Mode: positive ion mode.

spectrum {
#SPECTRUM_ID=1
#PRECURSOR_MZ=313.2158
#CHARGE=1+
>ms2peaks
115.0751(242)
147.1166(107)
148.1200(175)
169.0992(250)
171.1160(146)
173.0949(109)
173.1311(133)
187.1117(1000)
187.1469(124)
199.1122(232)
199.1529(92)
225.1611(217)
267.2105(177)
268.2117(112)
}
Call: C21H29O2+; most likely C21H28O2 as [M+H]+. No structure assigned. Confidence 0.71. It comes off at 536 s.
Peak formulas, by exact mass: 115.0751 = C6H11O2+; 147.1166 = C11H15+; 171.1160 = C13H15+; 173.0949 = C12H13O+; 187.1117 = C13H15O+; 187.1469 = C14H19+; 199.1122 = C14H15O+; 267.2105 = C20H27+

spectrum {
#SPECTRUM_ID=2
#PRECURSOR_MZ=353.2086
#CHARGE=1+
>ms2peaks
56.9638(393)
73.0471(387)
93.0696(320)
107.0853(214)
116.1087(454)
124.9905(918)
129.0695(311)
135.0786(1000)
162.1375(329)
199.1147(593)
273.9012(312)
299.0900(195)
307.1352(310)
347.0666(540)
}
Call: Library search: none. No confident formula. Low-mass fragments fit 129.0695 C10H9+, 107.0853 C8H11+, 93.0696 C7H9+. It comes off at 531 s.

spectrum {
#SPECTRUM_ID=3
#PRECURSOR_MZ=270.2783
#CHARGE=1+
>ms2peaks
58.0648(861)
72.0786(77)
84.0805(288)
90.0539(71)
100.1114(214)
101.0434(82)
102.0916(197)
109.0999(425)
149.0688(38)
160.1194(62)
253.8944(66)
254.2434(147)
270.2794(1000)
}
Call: Best ion formula, uncertain: C17H36NO+. Confidence 0.79. It comes off at 537 s.
Peak formulas, by exact mass: 58.0648 = C3H8N+; 84.0805 = C5H10N+; 100.1114 = C6H14N+; 102.0916 = C5H12NO+; 270.2794 = C17H36NO+ precursor

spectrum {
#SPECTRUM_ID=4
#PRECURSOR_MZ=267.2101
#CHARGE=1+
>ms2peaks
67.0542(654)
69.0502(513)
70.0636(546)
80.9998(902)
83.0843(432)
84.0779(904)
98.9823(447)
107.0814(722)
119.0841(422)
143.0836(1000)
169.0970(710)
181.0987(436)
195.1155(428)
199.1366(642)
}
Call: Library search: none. No confident formula. Low-mass fragments fit 107.0814 C3H11N2O2+, 67.0542 C5H7+. It comes off at 535 s.

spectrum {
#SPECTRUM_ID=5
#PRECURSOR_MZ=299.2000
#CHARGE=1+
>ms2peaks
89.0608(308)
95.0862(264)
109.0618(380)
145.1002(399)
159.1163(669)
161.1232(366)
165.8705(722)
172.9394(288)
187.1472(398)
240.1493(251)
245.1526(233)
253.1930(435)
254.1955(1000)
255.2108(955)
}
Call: Composition C20H27O2+; not identified further. It comes off at 538 s.

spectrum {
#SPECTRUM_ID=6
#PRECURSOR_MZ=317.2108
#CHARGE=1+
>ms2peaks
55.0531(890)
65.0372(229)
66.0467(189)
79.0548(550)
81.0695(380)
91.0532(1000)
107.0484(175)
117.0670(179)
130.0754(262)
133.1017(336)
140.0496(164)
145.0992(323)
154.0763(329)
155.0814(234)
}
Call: C20H29O3+; most likely C20H28O3 as [M+H]+. No structure assigned. Confidence 0.75. It comes off at 537 s.
Candidates for C20H32O5 [M+H-2H2O]+, with the chance of each: PGI2, CCCCCC(O)C=CC1C(O)CC2OC(=CCCCC(=O)O)CC21: 0.09; Prostaglandin E2, CCCCCC(O)C=CC1C(O)CC(=O)C1CC=CCCCC(=O)O: 0.04; not listed: 0.87
Peak formulas, by exact mass: 55.0531 = C4H7+; 79.0548 = C6H7+; 81.0695 = C6H9+; 91.0532 = C7H7+; 107.0484 = C7H7O+; 133.1017 = C10H13+

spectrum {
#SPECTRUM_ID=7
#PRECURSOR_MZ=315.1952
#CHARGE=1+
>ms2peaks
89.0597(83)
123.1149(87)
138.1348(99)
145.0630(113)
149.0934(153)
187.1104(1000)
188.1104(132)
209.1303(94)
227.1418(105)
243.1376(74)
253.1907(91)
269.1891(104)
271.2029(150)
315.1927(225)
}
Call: C20H27O3+; most likely C20H26O3 as [M+H]+. No structure assigned. This scan alone may not settle the call. Confidence 0.78. It comes off at 540 s.
Candidates, with the chance of each: CC(C)c1ccc2c(c1)C(=O)CC1C(C)(C(=O)O)CCCC21C as [M+H]+: 0.22; CC(C)c1ccc2c(c1)C(=O)CC1C(C)(OC=O)CCCC21C as [M+H]+: 0.11; 12-Oxograndiflorenic acid, C=C1CC23CCC4C(C)(C(=O)O)CCCC4(C)C2=CC(=O)C1C3 as [M+H]+: 0.04; CC(C)c1ccc2c(c1)C(OO)CC1C(C)(C(=O)O)CCCC21C as [M+H-H2O]+: 0.03; not listed: 0.60
Peak formulas, by exact mass: 187.1104 = C13H15O+; 227.1418 = C16H19O+; 243.1376 = C16H19O2+; 269.1891 = C19H25O+; 315.1927 = C20H27O3+ precursor

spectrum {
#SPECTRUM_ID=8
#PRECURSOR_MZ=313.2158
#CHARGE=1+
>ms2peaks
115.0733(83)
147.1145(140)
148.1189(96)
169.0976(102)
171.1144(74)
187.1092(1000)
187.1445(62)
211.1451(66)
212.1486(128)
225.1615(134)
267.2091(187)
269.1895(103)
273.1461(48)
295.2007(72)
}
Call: Composition C21H29O2+; not identified further. This scan alone may not settle the call. Some main peaks are unassigned, so the spectrum may be mixed. It comes off at 534 s.

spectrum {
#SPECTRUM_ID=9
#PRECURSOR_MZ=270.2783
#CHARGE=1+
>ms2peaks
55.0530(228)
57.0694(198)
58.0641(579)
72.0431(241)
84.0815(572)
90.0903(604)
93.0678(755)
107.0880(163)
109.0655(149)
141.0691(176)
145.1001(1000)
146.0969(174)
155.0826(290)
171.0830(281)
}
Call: Composition C17H36NO+; not identified further. This scan alone may not settle the call. It comes off at 537 s.

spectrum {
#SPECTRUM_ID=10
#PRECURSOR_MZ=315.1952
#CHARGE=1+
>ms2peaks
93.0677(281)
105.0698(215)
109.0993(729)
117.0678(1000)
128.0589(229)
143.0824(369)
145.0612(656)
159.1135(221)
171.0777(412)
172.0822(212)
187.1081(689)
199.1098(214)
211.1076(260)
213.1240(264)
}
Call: Composition C20H27O3+; not identified further. Some main peaks are unassigned, so the spectrum may be mixed. It comes off at 535 s.

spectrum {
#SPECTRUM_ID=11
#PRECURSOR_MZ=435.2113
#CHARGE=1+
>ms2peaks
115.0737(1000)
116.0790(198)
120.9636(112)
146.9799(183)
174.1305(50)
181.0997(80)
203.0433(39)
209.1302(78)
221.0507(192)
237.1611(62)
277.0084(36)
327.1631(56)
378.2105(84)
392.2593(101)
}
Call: Composition C18H37NaO8P+; not identified further. This scan alone may not settle the call. Some main peaks are unassigned, so the spectrum may be mixed. It comes off at 540 s.

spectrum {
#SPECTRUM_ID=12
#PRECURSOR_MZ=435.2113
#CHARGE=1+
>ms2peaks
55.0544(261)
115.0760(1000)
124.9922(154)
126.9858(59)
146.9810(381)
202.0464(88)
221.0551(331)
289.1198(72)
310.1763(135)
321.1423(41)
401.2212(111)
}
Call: C18H37NaO8P+; most likely C18H37O8P as [M+Na]+. No structure assigned. This scan alone may not settle the call. Confidence 0.91. It comes off at 538 s.
Candidates for C18H37O8P [M+Na]+, with the chance of each: bis(2-butoxyethyl) 2-(4-oxobutoxy)ethyl phosphate, CCCCOCCOP(=O)(OCCOCCCC)OCCOCCCC=O: 0.10; CCCCOCCOP(=O)(OCCOCCCC)OCCOC(=O)CCC (in silico): 0.07; not listed: 0.83
Peak formulas, by exact mass: 55.0544 = C4H7+; 115.0760 = C6H11O2+; 146.9810 = C2H5NaO4P+; 221.0551 = C6H15NaO5P+; 321.1423 = C12H27NaO6P+

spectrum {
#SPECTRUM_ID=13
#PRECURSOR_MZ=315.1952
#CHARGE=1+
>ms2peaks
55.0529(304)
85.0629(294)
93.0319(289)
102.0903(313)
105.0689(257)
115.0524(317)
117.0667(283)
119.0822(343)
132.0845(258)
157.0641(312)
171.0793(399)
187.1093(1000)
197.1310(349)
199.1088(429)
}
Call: Composition C20H27O3+; not identified further. Some main peaks are unassigned, so the spectrum may be mixed. It comes off at 540 s.

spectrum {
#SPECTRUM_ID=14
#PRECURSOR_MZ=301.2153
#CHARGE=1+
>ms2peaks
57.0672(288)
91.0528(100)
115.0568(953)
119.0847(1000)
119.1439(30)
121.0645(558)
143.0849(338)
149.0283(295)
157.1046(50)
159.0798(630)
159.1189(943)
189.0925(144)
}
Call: Best ion formula, uncertain: C20H29O2+. It comes off at 539 s.

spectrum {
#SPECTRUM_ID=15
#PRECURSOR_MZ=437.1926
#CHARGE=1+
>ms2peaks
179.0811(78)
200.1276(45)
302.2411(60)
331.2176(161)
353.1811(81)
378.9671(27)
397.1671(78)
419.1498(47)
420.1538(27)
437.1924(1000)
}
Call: Best ion formula, uncertain: C24H30NaO6+. This scan alone may not settle the call. It comes off at 530 s.

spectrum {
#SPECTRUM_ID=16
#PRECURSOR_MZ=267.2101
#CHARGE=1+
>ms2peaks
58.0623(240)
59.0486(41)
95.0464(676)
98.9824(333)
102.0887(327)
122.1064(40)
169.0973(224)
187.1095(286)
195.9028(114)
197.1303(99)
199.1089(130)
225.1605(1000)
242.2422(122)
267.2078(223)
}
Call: Best ion formula, uncertain: C20H27+. This scan alone may not settle the call. Some main peaks are unassigned, so the spectrum may be mixed. It comes off at 535 s.

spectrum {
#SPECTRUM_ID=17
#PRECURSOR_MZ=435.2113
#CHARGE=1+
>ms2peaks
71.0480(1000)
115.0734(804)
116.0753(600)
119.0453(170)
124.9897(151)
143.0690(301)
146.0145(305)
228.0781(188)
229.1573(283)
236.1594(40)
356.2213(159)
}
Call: Composition C18H37NaO8P+; not identified further. This scan alone may not settle the call. It comes off at 540 s.

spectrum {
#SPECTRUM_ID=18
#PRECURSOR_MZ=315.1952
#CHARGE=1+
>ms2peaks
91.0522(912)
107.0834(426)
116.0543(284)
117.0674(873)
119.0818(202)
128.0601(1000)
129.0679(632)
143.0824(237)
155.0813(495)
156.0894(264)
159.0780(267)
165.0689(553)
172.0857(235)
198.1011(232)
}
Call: Composition C20H27O3+; not identified further. Some main peaks are unassigned, so the spectrum may be mixed. It comes off at 535 s.

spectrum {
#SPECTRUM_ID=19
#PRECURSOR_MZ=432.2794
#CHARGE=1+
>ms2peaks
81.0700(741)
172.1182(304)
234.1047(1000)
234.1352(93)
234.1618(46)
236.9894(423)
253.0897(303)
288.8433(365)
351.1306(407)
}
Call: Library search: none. No confident formula. Low-mass fragments fit 172.1182 C6H14N5O+, 81.0700 C6H9+. It comes off at 532 s.

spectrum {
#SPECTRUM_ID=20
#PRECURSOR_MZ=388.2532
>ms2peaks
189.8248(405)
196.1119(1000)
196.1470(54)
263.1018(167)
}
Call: Best ion formula, uncertain: C16H38NO9+. This scan alone may not settle the call. Confidence 0.70. It comes off at 537 s.
Peak formulas, by exact mass: 196.1119 = C14H14N+

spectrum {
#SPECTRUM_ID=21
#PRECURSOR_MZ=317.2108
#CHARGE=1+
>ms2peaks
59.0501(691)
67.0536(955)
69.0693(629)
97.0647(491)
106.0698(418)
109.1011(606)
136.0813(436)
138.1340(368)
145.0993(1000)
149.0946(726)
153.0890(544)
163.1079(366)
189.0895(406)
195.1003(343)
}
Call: Composition C20H29O3+; not identified further. It comes off at 537 s.

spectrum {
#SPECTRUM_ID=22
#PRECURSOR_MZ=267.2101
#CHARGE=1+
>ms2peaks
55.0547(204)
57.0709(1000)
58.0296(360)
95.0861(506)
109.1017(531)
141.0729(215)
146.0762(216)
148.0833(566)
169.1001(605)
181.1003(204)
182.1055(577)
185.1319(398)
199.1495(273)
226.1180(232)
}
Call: Best ion formula, uncertain: C20H27+. This scan alone may not settle the call. It comes off at 534 s.

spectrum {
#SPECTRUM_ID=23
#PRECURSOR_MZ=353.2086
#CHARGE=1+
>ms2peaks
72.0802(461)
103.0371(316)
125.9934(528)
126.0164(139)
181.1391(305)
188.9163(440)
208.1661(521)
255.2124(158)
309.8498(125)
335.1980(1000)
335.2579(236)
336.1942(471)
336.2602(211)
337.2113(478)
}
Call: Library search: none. No confident formula. Losses from the precursor: H2O to 335.1980. Low-mass fragments fit 72.0802 C4H10N+. It comes off at 535 s.

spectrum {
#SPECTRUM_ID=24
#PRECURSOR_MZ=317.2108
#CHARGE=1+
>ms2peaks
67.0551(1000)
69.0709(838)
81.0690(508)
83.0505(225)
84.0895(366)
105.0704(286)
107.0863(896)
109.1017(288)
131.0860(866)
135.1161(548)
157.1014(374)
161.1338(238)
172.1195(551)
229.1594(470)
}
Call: C20H29O3+; most likely C20H28O3 as [M+H]+. No structure assigned. Confidence 0.85. It comes off at 533 s.
Candidates for C20H28O3 [M+H]+, with the chance of each: 5,6-epoxyretinoate, CC(C=CC12OC1(C)CCCC2(C)C)=CC=CC(C)=CC(=O)O: 0.23; not listed: 0.77
Peak formulas, by exact mass: 67.0551 = C5H7+; 81.0690 = C6H9+; 105.0704 = C8H9+; 107.0863 = C8H11+; 109.1017 = C8H13+; 131.0860 = C10H11+; 135.1161 = C10H15+; 157.1014 = C12H13+; 229.1594 = C16H21O+

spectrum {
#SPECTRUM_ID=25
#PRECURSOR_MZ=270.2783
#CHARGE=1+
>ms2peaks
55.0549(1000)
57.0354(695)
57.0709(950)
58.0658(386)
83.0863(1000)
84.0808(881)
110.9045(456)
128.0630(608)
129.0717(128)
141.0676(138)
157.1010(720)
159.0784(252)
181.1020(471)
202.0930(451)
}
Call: Best ion formula, uncertain: C17H36NO+. It comes off at 538 s.

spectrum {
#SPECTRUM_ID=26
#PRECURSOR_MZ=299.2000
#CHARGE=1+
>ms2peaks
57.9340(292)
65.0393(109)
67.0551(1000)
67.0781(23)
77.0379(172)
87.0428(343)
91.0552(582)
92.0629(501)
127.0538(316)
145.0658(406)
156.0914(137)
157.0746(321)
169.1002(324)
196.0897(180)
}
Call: Best ion formula, uncertain: C20H27O2+. Confidence 0.53. It comes off at 538 s.
Candidates for C20H26O2 [M+H]+, with the chance of each: Norethynodrel, C#CC1(O)CCC2C3CCC4=C(CCC(=O)C4)C3CCC21C: 0.44; not listed: 0.56
Peak formulas, by exact mass: 65.0393 = C5H5+; 67.0551 = C5H7+; 77.0379 = C6H5+; 92.0629 = C7H8+•; 127.0538 = C10H7+; 169.1002 = C13H13+

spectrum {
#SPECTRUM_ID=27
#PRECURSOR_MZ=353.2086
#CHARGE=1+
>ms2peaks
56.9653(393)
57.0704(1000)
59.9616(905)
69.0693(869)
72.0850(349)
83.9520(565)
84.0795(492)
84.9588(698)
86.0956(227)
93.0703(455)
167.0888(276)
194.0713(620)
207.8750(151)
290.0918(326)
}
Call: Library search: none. No confident formula. Low-mass fragments fit 93.0703 C7H9+, 86.0956 C5H12N+, 69.0693 C5H9+, 57.0704 C4H9+. Possible markers: 86.0956 (leucine or isoleucine immonium). It comes off at 531 s.

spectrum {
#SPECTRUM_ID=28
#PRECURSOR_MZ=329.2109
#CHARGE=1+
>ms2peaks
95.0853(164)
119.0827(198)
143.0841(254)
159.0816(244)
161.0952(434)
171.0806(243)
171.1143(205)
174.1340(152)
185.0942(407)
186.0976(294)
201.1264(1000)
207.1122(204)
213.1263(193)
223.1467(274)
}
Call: C21H29O3+; most likely C21H28O3 as [M+H]+. No structure assigned. Confidence 0.80. It comes off at 540 s.
Candidates for C21H28O3 [M+H]+, with the chance of each: Cc1c(C(C)C)ccc2c1C(=O)CC1C(C)(C(=O)O)CCCC21C: 0.13; COC1=CC(=O)C2(C)c3ccc(O)c(C(C)C)c3CCC2C1(C)C: 0.06; not listed: 0.81
Peak formulas, by exact mass: 95.0853 = C7H11+; 161.0952 = C11H13O+; 171.0806 = C12H11O+; 201.1264 = C14H17O+; 213.1263 = C15H17O+; 223.1467 = C17H19+

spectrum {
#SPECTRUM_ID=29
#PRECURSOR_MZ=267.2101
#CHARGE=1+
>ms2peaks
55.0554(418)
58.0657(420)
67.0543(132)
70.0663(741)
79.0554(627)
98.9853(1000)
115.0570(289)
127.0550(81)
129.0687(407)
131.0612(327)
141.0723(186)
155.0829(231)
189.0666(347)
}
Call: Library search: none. No confident formula. Low-mass fragments fit 127.0550 C10H7+, 67.0543 C5H7+, 58.0657 C3H8N+. It comes off at 534 s.

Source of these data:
Organism or sample type: Tolypocladium inflatum
Mass spectrometer: 6545 Q-TOF LC/MS
Preparation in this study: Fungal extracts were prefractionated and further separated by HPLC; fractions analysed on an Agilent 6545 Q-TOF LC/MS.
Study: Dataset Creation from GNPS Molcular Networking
